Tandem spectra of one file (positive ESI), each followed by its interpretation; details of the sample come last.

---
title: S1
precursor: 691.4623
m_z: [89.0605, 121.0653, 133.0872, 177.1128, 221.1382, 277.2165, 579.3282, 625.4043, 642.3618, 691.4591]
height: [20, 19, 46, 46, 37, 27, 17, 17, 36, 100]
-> Ion formula probably C36H67O12+. Observed at 9.4 min.

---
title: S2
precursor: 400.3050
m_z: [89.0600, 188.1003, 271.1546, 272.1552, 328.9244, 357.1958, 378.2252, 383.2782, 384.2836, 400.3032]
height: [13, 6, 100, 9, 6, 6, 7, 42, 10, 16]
ion: [null, null, "C14H23O5+", null, null, null, null, "C22H39O5+ (NH3 lost)", null, "C22H42NO5+ precursor"]
-> Composition C22H42NO5+; not identified further. This scan alone may not settle the call. Observed at 9.5 min.

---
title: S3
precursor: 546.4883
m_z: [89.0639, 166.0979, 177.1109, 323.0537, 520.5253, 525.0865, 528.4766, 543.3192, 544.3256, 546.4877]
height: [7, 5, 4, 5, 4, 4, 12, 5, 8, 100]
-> Losses from the precursor: H2O to 528.4766. Formula: undetermined. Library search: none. Observed at 9.5 min.

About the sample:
MS platform: maXis 4G
Run details: run type: blank
Project: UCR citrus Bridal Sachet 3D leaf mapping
Tags: citrus, orange, HLB, greening, leaf
